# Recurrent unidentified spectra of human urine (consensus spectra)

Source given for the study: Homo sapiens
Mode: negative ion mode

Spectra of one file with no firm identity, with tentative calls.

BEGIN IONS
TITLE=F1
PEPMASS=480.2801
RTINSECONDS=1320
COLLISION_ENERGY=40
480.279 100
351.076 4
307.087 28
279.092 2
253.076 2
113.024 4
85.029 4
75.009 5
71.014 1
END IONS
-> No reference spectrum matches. Tentative formulas, best first: C26H42NO5S-, score 0.60; C29H38NO5-, score 0.10. If right, neutral C26H43NO5S, [M-H]-. If C26H42NO5S-: main product ions: 113.024 C5H5O3-, 85.029 C4H5O2-, 75.009 C2H3O3-, 71.014 C3H3O2-.

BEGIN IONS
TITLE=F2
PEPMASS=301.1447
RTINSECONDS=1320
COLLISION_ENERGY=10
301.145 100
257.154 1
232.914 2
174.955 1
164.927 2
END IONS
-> Tentative composition C18H21O4-.

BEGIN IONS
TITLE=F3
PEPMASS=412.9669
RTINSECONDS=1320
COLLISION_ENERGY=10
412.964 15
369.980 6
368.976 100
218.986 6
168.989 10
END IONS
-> Likely inorganic or metal-containing ion.

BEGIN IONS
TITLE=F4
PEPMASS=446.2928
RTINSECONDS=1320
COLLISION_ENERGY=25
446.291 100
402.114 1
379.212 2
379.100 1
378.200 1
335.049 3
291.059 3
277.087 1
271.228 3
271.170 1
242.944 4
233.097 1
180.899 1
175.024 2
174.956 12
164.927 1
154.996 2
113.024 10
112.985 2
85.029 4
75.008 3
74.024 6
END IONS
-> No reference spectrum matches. Formula: undetermined. Small ions: 113.024 C5H5O3-, 75.008 C2H3O3-, 74.024 C2H4NO2-. Possible markers: 113.024 (hexuronic acid or hexose fragment), 74.024 (glycinate).

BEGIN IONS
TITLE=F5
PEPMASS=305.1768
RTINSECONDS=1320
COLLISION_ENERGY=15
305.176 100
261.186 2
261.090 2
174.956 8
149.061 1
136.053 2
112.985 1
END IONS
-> Tentative composition C18H25O4-.

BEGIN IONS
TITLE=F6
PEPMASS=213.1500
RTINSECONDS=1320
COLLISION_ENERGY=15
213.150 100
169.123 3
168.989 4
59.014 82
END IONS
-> C12H21O3-; most likely C12H22O3 as [M-H]-. No structure assigned. This scan alone may not settle the call.
Assigned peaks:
m/z 213.150 C12H21O3- precursor
m/z 169.123 C10H17O2- (C2H4O lost)
m/z 59.014 C2H3O2- (C10H18O lost)

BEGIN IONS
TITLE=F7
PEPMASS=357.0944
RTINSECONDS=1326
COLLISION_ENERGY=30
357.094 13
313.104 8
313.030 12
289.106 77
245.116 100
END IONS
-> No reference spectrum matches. Tentative formulas, best first: C14H17N2O9-, score 0.72. If right, neutral C14H18N2O9, [M-H]-. If C14H17N2O9-: fragments: 313.104 C13H17N2O7-, 313.030 C11H9N2O9-.

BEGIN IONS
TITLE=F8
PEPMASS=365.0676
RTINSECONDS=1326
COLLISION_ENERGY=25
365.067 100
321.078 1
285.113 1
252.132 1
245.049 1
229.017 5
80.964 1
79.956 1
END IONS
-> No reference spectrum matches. Formula: undetermined. Precursor loses CO2 to 321.078.

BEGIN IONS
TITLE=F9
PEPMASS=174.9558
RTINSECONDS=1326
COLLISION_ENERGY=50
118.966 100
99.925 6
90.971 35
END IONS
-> Likely inorganic or metal-containing ion.

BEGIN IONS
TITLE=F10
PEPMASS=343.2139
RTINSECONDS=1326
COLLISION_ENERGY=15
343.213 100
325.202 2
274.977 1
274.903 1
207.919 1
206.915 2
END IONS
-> Tentative composition C18H31O6-.

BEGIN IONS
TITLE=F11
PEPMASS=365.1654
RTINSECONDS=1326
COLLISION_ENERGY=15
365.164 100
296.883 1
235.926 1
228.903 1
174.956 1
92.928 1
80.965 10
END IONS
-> C16H29O7S-; most likely C16H30O7S as [M-H]-. No structure assigned. This scan alone may not settle the call.
Candidates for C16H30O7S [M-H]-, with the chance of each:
1,4-di(hexan-2-yloxy)-1,4-dioxobutane-2-sulfonic acid, CCCCC(C)OC(=O)CC(C(=O)OC(C)CCCC)S(=O)(=O)O: 0.19
1,4-dihexoxy-1,4-dioxobutane-2-sulfonic acid, CCCCCCOC(=O)CC(C(=O)OCCCCCC)S(=O)(=O)O: 0.15
1,4-bis(2-methylpentoxy)-1,4-dioxobutane-2-sulfonic acid, CCCC(C)COC(=O)CC(C(=O)OCC(C)CCC)S(=O)(=O)O: 0.03
1,4-bis(4-methylpentoxy)-1,4-dioxobutane-2-sulfonic acid, CC(C)CCCOC(=O)CC(C(=O)OCCCC(C)C)S(=O)(=O)O: 0.03
something else: 0.60
Assigned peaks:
m/z 365.164 C16H29O7S- precursor
m/z 80.965 HO3S-

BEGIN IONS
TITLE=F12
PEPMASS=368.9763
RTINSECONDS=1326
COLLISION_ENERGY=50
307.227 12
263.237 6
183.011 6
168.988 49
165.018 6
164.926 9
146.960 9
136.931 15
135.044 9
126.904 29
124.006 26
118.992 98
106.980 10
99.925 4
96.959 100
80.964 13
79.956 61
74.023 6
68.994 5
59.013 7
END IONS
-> Tentative composition C16H11Cl2O4S-.
Assigned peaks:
m/z 183.011 C8H7O3S- (C8H4Cl2O lost)
m/z 168.988 C8H6ClS- (C8H5ClO4 lost)
m/z 165.018 C8H5O4-
m/z 135.044 C8H7O2-
m/z 118.992 C4H4ClO2-
m/z 106.980 C2H3O3S-
m/z 96.959 HO4S-
m/z 80.964 HO3S-
m/z 59.013 C2H3O2-

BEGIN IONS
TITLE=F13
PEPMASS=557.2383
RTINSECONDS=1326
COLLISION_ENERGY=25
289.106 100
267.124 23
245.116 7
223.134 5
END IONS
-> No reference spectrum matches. Tentative formulas, best first: C23H42O13P-, score 0.43.

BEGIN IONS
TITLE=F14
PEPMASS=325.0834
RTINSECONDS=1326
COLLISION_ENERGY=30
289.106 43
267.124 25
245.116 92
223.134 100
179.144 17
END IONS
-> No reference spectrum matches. Formula: undetermined. Precursor loses HCl to 289.106, HPO3 to 245.116.

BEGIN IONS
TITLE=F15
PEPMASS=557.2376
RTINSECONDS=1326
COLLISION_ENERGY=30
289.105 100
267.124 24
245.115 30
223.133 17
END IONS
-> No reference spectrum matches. Tentative formulas, best first: C23H42O13P-, score 0.46.

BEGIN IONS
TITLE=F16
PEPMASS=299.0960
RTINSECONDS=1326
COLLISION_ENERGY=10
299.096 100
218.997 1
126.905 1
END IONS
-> Composition C14H19O5S-; not identified further. This scan alone may not settle the call.

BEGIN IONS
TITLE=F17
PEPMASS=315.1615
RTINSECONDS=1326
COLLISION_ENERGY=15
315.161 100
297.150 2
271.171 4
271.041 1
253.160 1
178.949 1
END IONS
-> Tentatively gibberellin A9, C=C1CC23CC1CCC2C12CCCC(C)(C(=O)O1)C2C3C(=O)O (C19H24O4, [M-H]-). Likely class: Prenol lipids.
Candidates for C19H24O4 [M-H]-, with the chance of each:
gibberellin A9, C=C1CC23CC1CCC2C12CCCC(C)(C(=O)O1)C2C3C(=O)O: 0.65
CC1=CC23CC1CCC2C12CCCC(C)(C(=O)O1)C2C3C(=O)O: 0.07
something else: 0.28
Assigned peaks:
m/z 315.161 C19H23O4- precursor
m/z 297.150 C19H21O3- (H2O lost)
m/z 271.171 C18H23O2- (CO2 lost)
m/z 253.160 C18H21O- (CH2O3 lost)

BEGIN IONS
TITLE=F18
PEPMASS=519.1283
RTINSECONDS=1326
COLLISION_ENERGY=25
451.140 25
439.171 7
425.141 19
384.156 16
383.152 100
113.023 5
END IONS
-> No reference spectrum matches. Tentative formulas, best first: C24H27N2O7S2-, score 0.13.

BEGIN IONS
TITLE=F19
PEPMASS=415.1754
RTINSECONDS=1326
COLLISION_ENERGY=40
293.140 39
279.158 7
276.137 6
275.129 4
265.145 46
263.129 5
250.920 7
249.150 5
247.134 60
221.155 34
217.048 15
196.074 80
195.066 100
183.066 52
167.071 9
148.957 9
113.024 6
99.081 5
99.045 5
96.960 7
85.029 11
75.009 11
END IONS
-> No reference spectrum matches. Formula: undetermined. Small ions: 113.024 C5H5O3-, 85.029 C4H5O2-, 75.009 C2H3O3-.

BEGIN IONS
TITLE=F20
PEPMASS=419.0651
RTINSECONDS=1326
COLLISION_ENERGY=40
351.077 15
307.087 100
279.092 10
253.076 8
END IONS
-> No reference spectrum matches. Tentative formulas, best first: C16H21O9P2-, score 0.22.

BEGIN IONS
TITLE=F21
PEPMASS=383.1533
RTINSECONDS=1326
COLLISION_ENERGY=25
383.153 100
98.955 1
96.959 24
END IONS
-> C19H27O6S-; most likely C19H28O6S as [M-H]-. No structure assigned. Likely class: Steroids and steroid derivatives.
Candidates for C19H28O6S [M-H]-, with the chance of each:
3beta-sulfooxy-16alpha-hydroxy-androst-5-en-17-one, CC12CCC3C(CC=C4CC(OS(=O)(=O)O)CCC43C)C1CC(O)C2=O: 0.22
CC12CCC3C(C(O)C=C4CC(OS(=O)(=O)O)CCC43C)C1CCC2=O: 0.06
11-ketoetiocholanolone sulfate, CC12CC(=O)C3C(CCC4CC(OS(=O)(=O)O)CCC43C)C1CCC2=O: 0.05
19-hydroxy-17-oxoandrost-5-en-3-yl sulfuric acid, CC12CCC3C(CC=C4CC(OS(=O)(=O)O)CCC43CO)C1CCC2=O: 0.04
CC12CCC3C(CC=C4CC(O)(OS(=O)(=O)O)CCC43C)C1CCC2=O: 0.04
something else: 0.59
Assigned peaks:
m/z 383.153 C19H27O6S- precursor
m/z 96.959 HO4S-

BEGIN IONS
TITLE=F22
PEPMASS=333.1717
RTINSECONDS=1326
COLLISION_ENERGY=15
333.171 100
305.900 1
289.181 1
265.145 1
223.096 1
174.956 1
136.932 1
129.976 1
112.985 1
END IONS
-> Tentative composition C19H25O5-. This ion alone may not settle the call.
